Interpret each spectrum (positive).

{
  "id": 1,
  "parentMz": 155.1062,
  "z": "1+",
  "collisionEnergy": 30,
  "peakList": [[67.0551,33,"C5H7+ (C4H8O2 lost)"],[69.0706,16,"C5H9+ (C4H6O2 lost)"],[81.0705,38,"C6H9+ (C3H6O2 lost)"],[85.0295,16,"C4H5O2+ (C5H10 lost)"],[90.9036,82],[95.0861,94,"C7H11+ (C2H4O2 lost)"],[97.0653,32,"C6H9O+ (C3H6O lost)"],[99.0452,17,"C5H7O2+ (C4H8 lost)"],[109.1012,100,"C8H13+ (CH2O2 lost)"],[111.0809,16,"C7H11O+ (C2H4O lost)"],[113.0190,76],[122.9300,78],[137.0963,57,"C9H13O+ (H2O lost)"],[140.9401,89]]
}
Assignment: Likely formula C9H14O2 ([M+H]+, ion C9H15O2+). Confidence 0.88. It comes off at 663 s.

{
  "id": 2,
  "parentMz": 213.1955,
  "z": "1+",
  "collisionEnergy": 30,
  "peakList": [[53.0395,10,"C4H5+ (C8H20N2O lost)"],[57.0709,13,"C4H9+ (C8H16N2O lost)"],[61.0406,12],[73.0402,100,"C2H5N2O+ (C10H20 lost)"],[83.0862,11,"C6H11+ (C6H14N2O lost)"],[88.0762,40,"C4H10NO+ (C8H15N lost)"],[95.0862,9,"C7H11+ (C5H14N2O lost)"],[97.1016,14,"C7H13+ (C5H12N2O lost)"],[105.0449,7],[107.0858,6,"C8H11+ (C4H14N2O lost)"],[121.1009,8,"C9H13+ (C3H12N2O lost)"],[141.0007,83],[158.0265,53],[213.1970,91,"precursor"]]
}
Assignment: Likely formula C12H24N2O ([M+H]+, ion C12H25N2O+). Confidence 0.80. It comes off at 663 s.
Possible structures for C12H24N2O [M+H]+ (probability): CCCCCCCCC=CCNC(N)=O (in silico): 0.11; 5-nonyl-4,5-dihydro-1,3-oxazol-2-amine, CCCCCCCCCC1CN=C(N)O1: 0.03; something else: 0.86

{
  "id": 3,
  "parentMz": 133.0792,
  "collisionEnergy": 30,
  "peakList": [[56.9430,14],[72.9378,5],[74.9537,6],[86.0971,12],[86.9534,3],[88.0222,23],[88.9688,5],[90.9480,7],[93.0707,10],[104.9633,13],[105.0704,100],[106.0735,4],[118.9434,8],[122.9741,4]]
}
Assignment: Ion formula probably C5H13N2S+. Some main peaks are unassigned, so the spectrum may be mixed. It comes off at 663 s.

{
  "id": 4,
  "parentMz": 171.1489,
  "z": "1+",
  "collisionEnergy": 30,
  "peakList": [[55.0549,1],[69.0706,2,"C5H9+ (C4H10N2O lost)"],[72.0451,18,"C3H6NO+ (C6H13N lost)"],[83.0860,4,"C6H11+ (C3H8N2O lost)"],[89.0715,41,"C3H9N2O+ (C6H10 lost)"],[90.0750,1],[92.0496,1],[93.0579,1],[107.0858,1],[111.1177,1],[111.9689,1],[125.0965,1],[153.1279,1],[171.1492,100,"precursor"]]
}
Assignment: [M+H]+ of C9H18N2O; best candidate, uncertain: 3-Cyclohexyl-1,1-dimethylurea, CN(C)C(=O)NC1CCCCC1. Confidence 0.66. It comes off at 664 s.
Possible structures for C9H18N2O [M+H]+ (probability): 3-Cyclohexyl-1,1-dimethylurea, CN(C)C(=O)NC1CCCCC1: 0.66; something else: 0.34

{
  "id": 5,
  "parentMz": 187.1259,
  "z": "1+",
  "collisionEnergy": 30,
  "peakList": [[81.0706,3],[83.0863,14,"C6H11+ (C3H8N2S lost)"],[88.0222,100,"C3H6NS+ (C6H13N lost)"],[105.0490,4],[109.1012,12,"C8H13+ (CH6N2S lost)"],[116.9523,9],[117.9593,3],[119.9751,5],[122.9301,4],[123.1165,4],[127.1111,4],[140.9404,4],[142.0676,5],[187.1272,96,"precursor"]]
}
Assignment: [M+H]+ of C9H18N2S; best candidate, uncertain: 3-cyclohexyl-1,1-dimethylthiourea, CN(C)C(=S)NC1CCCCC1. Confidence 0.60. It comes off at 664 s.
Possible structures for C9H18N2S [M+H]+ (probability): 3-cyclohexyl-1,1-dimethylthiourea, CN(C)C(=S)NC1CCCCC1: 0.60; something else: 0.40

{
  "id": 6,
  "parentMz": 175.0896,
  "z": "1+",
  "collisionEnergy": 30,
  "peakList": [[72.9378,2],[84.9602,2],[88.0221,100,"C3H6NS+ (C4H9NO lost)"],[95.0167,2],[98.9599,3],[113.9640,5],[114.9571,8],[115.9642,6],[116.9725,4],[117.9800,8],[130.0325,93,"C5H8NOS+ (C2H7N lost)"],[131.0850,6],[132.9667,4],[175.0895,13,"precursor"]]
}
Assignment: Likely formula C7H14N2OS ([M+H]+, ion C7H15N2OS+). Confidence 0.89. It comes off at 665 s.
Possible structures for C7H14N2OS [M+H]+ (probability): N,N-dimethylmorpholine-4-carbothioamide, CN(C)C(=S)N1CCOCC1: 0.37; something else: 0.63

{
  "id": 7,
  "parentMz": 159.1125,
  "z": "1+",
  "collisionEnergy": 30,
  "peakList": [[70.0294,3],[70.9517,2],[72.0451,100,"C3H6NO+ (C4H9NO lost)"],[72.9378,4],[73.0484,2],[81.0706,1],[84.9604,6],[90.9480,1],[113.0601,2],[114.0553,47,"C5H8NO2+ (C2H7N lost)"],[127.9787,3],[131.9751,2],[145.9902,2],[159.1118,27,"precursor"]]
}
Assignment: [M+H]+ of C7H14N2O2; best candidate, uncertain: N,N-dimethylmorpholine-4-carboxamide, CN(C)C(=O)N1CCOCC1. Confidence 0.55. It comes off at 665 s.
Possible structures for C7H14N2O2 [M+H]+ (probability): N,N-dimethylmorpholine-4-carboxamide, CN(C)C(=O)N1CCOCC1: 0.55; something else: 0.45

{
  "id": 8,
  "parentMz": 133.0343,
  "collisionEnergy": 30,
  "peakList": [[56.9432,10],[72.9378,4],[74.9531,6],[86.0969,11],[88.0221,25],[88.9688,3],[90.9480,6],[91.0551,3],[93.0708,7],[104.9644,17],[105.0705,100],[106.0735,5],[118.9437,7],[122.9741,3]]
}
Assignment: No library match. No confident formula. It comes off at 665 s.

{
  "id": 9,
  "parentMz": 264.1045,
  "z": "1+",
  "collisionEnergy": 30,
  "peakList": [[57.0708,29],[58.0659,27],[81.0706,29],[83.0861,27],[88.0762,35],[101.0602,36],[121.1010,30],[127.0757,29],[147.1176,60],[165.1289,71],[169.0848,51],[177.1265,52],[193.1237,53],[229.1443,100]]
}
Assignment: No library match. No confident formula. Fragments with one fitting formula: 147.1176 C11H15+, 127.0757 C7H11O2+, 101.0602 C5H9O2+, 88.0762 C4H10NO+, 83.0861 C6H11+, 81.0706 C6H9+. It comes off at 666 s.

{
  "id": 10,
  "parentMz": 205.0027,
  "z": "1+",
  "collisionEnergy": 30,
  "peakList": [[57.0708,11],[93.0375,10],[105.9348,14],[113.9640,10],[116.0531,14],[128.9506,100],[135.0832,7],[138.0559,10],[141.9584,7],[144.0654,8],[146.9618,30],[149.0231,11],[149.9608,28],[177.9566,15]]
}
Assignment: Reads as inorganic or metal-containing ion. Confidence 0.80. It comes off at 666 s.

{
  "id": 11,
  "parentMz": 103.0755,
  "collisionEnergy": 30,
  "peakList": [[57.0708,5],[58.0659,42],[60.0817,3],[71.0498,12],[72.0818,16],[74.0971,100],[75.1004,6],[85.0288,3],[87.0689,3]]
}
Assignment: Ion formula probably C5H11O2+. It comes off at 666 s.

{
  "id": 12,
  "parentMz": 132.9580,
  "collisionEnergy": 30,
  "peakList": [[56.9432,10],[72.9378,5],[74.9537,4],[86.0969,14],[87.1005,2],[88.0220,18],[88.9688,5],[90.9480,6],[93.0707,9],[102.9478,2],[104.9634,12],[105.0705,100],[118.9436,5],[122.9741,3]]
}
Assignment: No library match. No confident formula. Losses from the precursor: CO to 104.9634. It comes off at 666 s.

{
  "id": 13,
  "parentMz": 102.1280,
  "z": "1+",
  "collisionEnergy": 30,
  "peakList": [[57.0708,1,"C4H9+ (C2H7N lost)"],[58.0659,6,"C3H8N+ (C3H8 lost)"],[71.0498,1],[72.0817,3,"C4H10N+ (C2H6 lost)"],[74.0970,15,"C4H12N+ (C2H4 lost)"],[85.0288,1],[87.0689,1],[102.1285,100,"precursor"]]
}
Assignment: Likely Triethylamine, CCN(CC)CC (C6H15N, [M+H]+). Confidence 0.77. It comes off at 667 s.
Possible structures for C6H15N [M+H]+ (probability): Triethylamine, CCN(CC)CC: 0.77; something else: 0.23

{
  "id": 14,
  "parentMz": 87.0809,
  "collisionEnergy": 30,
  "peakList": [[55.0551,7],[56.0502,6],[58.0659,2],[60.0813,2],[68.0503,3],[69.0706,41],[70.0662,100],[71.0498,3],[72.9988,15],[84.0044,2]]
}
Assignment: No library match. No confident formula. Losses from the precursor: H2O to 69.0706. Fragments with one fitting formula: 69.0706 C5H9+, 56.0502 C3H6N+. It comes off at 667 s.

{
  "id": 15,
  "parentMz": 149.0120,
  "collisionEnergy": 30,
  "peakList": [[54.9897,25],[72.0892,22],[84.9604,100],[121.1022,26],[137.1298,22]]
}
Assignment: Reads as inorganic or metal-containing ion. A better scan would help confirm this. Confidence 0.78. It comes off at 668 s.

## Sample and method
Source: Homo sapiens
Acquired on: Agilent 6545 QTOF
Run details: material: breast cancer cells; extract: 80% methanol; strain: MDA-MB-231; genotype: control (empty vector); chromatography: Reversed phase; Agilent InfityLab Poroshell 120 SB-C18 (100 x 2.1mm, 2.7um)
Project: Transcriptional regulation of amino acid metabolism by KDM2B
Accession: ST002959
